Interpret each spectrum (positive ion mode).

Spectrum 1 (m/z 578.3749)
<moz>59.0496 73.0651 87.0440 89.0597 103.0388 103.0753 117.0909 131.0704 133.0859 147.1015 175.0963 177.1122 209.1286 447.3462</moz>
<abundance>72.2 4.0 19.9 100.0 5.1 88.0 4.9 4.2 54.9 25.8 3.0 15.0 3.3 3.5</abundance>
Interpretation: [M+NH4]+ of C25H52O13, probably COCCOCCOCCOCCOCCOCCOCCOCCOCCOCCOCCOCCO. Class: Organooxygen compounds. RT 193 s.
Ranked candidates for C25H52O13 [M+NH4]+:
COCCOCCOCCOCCOCCOCCOCCOCCOCCOCCOCCOCCO: 0.73
not listed: 0.27
Peak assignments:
177.1122 = C8H17O4+
147.1015 = C7H15O3+ (*CCOCCOCCOC)
131.0704 = C6H11O3+
117.0909 = C6H13O2+
103.0753 = C5H11O2+ (*CCOCCOC)
103.0388 = C4H7O3+
89.0597 = C4H9O2+
87.0440 = C4H7O2+
73.0651 = C4H9O+
59.0496 = C3H7O+

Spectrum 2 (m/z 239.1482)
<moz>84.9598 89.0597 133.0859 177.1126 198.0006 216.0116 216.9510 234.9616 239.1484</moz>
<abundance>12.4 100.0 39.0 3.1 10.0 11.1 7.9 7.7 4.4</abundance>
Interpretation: [M+H]+ of C10H22O6, probably pentaethylene glycol, OCCOCCOCCOCCOCCO. Class: Organooxygen compounds. RT 194 s.
Ranked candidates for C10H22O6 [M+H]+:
pentaethylene glycol, OCCOCCOCCOCCOCCO: 0.87
not listed: 0.13
Peak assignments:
239.1484 = C10H23O6+ (precursor)
89.0597 = C4H9O2+ (*CCOCCO)

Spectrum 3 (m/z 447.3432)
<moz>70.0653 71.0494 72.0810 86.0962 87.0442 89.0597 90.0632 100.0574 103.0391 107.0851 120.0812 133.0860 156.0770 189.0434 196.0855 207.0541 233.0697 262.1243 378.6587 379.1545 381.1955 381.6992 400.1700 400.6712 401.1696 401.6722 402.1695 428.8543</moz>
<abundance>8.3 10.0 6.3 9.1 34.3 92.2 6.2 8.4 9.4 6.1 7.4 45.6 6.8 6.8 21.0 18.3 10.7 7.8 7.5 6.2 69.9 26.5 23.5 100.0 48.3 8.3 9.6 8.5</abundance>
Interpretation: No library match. No formula scored well. Low-mass fragments fit 120.0812 C8H10N+, 107.0851 C8H11+, 103.0391 C4H7O3+, 89.0597 C4H9O2+, 87.0442 C4H7O2+, 86.0962 C5H12N+, 72.0810 C4H10N+, 70.0653 C4H8N+. Often a marker: 89.0597 (polyethylene glycol unit); isomers are possible. RT 195 s.

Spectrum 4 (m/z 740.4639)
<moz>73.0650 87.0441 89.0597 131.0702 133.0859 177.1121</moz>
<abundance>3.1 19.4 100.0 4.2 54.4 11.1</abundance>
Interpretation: [M+NH4]+ of C32H66O17, probably HO-PEG16-OH, OCCOCCOCCOCCOCCOCCOCCOCCOCCOCCOCCOCCOCCOCCOCCOCCO. Class: Organooxygen compounds. RT 195 s.
Ranked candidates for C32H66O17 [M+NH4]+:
HO-PEG16-OH, OCCOCCOCCOCCOCCOCCOCCOCCOCCOCCOCCOCCOCCOCCOCCOCCO: 0.84
not listed: 0.16
Peak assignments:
177.1121 = C8H17O4+ (*CCOCCOCCOCCO)
131.0702 = C6H11O3+
89.0597 = C4H9O2+ (*CCOCCO)
87.0441 = C4H7O2+

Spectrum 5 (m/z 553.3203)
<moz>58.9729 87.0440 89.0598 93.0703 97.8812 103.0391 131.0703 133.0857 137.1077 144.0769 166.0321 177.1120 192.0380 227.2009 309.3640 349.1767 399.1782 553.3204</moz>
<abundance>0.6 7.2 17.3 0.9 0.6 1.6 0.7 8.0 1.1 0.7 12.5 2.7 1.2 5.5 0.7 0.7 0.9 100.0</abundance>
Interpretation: Likely formula C24H50O12 ([M+Na]+, ion C24H50NaO12+). Another ion of the same compound would help confirm this. RT 197 s.
Peak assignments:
553.3204 = C24H50NaO12+ (precursor)
227.2009 = C14H27O2+
177.1120 = C8H17O4+
131.0703 = C6H11O3+
103.0391 = C4H7O3+
93.0703 = C7H9+
89.0598 = C4H9O2+
87.0440 = C4H7O2+

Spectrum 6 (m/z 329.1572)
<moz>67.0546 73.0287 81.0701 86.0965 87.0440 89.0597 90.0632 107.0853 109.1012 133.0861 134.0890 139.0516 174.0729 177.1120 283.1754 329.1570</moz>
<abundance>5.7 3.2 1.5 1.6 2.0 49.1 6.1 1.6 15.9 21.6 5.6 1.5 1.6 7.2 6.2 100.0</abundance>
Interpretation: Ion formula probably C14H26NaO7+. The call may need more than this one scan. RT 197 s.
Peak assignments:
329.1570 = C14H26NaO7+ (precursor)
177.1120 = C8H17O4+
109.1012 = C8H13+
89.0597 = C4H9O2+
87.0440 = C4H7O2+
73.0287 = C3H5O2+
67.0546 = C5H7+

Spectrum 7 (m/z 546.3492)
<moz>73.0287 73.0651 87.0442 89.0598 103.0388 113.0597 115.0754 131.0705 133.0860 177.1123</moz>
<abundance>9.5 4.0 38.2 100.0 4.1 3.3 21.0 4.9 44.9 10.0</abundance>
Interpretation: Tentatively C=COCCOCCOCCOCCOCCOCCOCCOCCOCCOCCOCCO (C24H48O12, [M+NH4]+). RT 197 s.
Ranked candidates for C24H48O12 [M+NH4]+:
C=COCCOCCOCCOCCOCCOCCOCCOCCOCCOCCOCCO: 0.53
not listed: 0.47
Peak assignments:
177.1123 = C8H17O4+
131.0705 = C6H11O3+
115.0754 = C6H11O2+
103.0388 = C4H7O3+
89.0598 = C4H9O2+
87.0442 = C4H7O2+
73.0287 = C3H5O2+

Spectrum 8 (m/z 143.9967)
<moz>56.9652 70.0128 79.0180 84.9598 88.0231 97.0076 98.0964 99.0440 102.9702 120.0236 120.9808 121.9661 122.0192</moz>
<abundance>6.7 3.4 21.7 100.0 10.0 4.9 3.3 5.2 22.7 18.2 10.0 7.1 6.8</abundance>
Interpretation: Reads as inorganic or metal-containing ion. RT 198 s.

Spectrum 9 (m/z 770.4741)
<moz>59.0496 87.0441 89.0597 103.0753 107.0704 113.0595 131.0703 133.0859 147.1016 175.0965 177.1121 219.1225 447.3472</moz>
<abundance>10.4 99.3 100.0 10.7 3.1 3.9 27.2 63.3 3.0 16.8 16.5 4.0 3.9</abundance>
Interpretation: Ion formula probably C33H72NO18+. RT 198 s.
Peak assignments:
177.1121 = C8H17O4+
175.0965 = C8H15O4+
131.0703 = C6H11O3+
103.0753 = C5H11O2+
89.0597 = C4H9O2+
87.0441 = C4H7O2+
59.0496 = C3H7O+

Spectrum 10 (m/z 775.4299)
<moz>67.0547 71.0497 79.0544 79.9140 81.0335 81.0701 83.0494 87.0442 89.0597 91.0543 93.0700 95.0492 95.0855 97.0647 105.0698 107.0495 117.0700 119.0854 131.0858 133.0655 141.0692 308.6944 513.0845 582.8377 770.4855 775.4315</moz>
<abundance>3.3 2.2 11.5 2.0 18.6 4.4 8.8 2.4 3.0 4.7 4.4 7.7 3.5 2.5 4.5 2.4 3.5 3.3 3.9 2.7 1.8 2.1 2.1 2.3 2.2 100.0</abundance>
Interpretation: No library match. No formula scored well. Low-mass fragments fit 141.0692 C11H9+, 131.0858 C10H11+, 119.0854 C9H11+, 117.0700 C9H9+, 105.0698 C8H9+, 95.0855 C7H11+, 93.0700 C7H9+, 91.0543 C7H7+, 89.0597 C4H9O2+, 87.0442 C4H7O2+, 81.0701 C6H9+, 79.0544 C6H7+, 71.0497 C4H7O+, 67.0547 C5H7+. Often a marker: 91.0543 (benzyl or tropylium), 89.0597 (polyethylene glycol unit); isomers are possible. RT 198 s.

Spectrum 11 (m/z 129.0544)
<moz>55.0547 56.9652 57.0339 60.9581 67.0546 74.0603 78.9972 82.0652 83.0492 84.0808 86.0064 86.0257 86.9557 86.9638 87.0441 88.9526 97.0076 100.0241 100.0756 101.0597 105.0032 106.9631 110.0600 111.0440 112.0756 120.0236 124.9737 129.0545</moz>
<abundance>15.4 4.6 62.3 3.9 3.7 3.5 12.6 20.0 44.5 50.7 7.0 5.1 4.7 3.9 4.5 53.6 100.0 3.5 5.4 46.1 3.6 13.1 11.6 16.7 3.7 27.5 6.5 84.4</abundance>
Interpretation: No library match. No formula scored well. Neutral losses: H2O to 111.0440, CO to 101.0597, CH2O2 to 83.0492, C2H2O3 to 55.0547. Low-mass fragments fit 57.0339 C3H5O+, 55.0547 C4H7+. RT 199 s.

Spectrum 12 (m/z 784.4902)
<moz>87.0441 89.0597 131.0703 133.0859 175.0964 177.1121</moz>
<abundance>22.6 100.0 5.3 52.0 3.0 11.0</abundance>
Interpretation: [M+NH4]+ of C34H70O18, probably HO-PEG17-OH, OCCOCCOCCOCCOCCOCCOCCOCCOCCOCCOCCOCCOCCOCCOCCOCCOCCO. Class: Organooxygen compounds. RT 199 s.
Ranked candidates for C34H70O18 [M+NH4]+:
HO-PEG17-OH, OCCOCCOCCOCCOCCOCCOCCOCCOCCOCCOCCOCCOCCOCCOCCOCCOCCO: 0.87
not listed: 0.13
Peak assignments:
177.1121 = C8H17O4+ (*CCOCCOCCOCCO)
131.0703 = C6H11O3+
89.0597 = C4H9O2+ (*CCOCCO)
87.0441 = C4H7O2+

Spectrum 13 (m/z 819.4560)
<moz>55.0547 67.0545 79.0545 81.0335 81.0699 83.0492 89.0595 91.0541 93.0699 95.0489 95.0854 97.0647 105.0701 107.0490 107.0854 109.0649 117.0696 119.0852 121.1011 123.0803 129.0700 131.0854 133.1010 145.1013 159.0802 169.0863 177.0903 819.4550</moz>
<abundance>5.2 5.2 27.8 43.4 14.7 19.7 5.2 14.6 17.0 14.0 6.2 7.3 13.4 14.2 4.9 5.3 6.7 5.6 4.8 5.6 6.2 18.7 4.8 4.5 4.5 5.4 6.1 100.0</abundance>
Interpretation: Likely formula C35H72O19 ([M+Na]+, ion C35H72NaO19+). Another ion of the same compound would help confirm this. RT 202 s.
Peak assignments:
819.4550 = C35H72NaO19+ (precursor)
177.0903 = C11H13O2+
169.0863 = C9H13O3+
159.0802 = C11H11O+
145.1013 = C11H13+
131.0854 = C10H11+
129.0700 = C10H9+
123.0803 = C8H11O+
121.1011 = C9H13+
119.0852 = C9H11+
117.0696 = C9H9+
109.0649 = C7H9O+
107.0854 = C8H11+
107.0490 = C7H7O+
105.0701 = C8H9+
97.0647 = C6H9O+
95.0854 = C7H11+
95.0489 = C6H7O+
93.0699 = C7H9+
91.0541 = C7H7+
89.0595 = C4H9O2+
83.0492 = C5H7O+
81.0699 = C6H9+
81.0335 = C5H5O+
79.0545 = C6H7+
67.0545 = C5H7+
55.0547 = C4H7+

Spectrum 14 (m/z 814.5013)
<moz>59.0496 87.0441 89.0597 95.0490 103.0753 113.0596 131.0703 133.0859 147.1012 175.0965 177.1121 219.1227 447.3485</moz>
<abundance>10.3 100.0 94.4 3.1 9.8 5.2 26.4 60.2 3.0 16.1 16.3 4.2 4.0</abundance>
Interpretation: Likely formula C35H72O19 ([M+NH4]+, ion C35H76NO19+). A better scan would help confirm this. RT 202 s.
Ranked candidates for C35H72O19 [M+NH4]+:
OCCOCCOCCOCCOCCOCCOCCOCCOCCOCCOCCOCCOCCOCCOCCOCCOCC(O)CO (in silico): 0.06
OCCOCCOCCOCCOCC(COCCOCCOCCO)(COCCOCCOCCOCCO)COCCOCCOCCOCCO: 0.04
not listed: 0.90
Peak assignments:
447.3485 = C28H47O4+
219.1227 = C10H19O5+
177.1121 = C8H17O4+
175.0965 = C8H15O4+
131.0703 = C6H11O3+
113.0596 = C6H9O2+
103.0753 = C5H11O2+
89.0597 = C4H9O2+
87.0441 = C4H7O2+
59.0496 = C3H7O+

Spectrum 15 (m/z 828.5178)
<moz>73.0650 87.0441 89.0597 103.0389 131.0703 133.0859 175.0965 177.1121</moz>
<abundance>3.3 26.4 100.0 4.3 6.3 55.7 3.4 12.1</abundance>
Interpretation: [M+NH4]+ of C36H74O19, probably OCCOCCOCCOCCOCCOCCOCCOCCOCCOCCOCCOCCOCCOCCOCCOCCOCCOCCO. Class: Organooxygen compounds. RT 203 s.
Ranked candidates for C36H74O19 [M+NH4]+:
OCCOCCOCCOCCOCCOCCOCCOCCOCCOCCOCCOCCOCCOCCOCCOCCOCCOCCO: 0.70
not listed: 0.30
Peak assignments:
177.1121 = C8H17O4+ (*CCOCCOCCOCCO)
131.0703 = C6H11O3+
103.0389 = C4H7O3+
89.0597 = C4H9O2+ (*CCOCCO)
87.0441 = C4H7O2+

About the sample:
Sample origin: Homo sapiens
Mass spectrometer: Q Exactive
Study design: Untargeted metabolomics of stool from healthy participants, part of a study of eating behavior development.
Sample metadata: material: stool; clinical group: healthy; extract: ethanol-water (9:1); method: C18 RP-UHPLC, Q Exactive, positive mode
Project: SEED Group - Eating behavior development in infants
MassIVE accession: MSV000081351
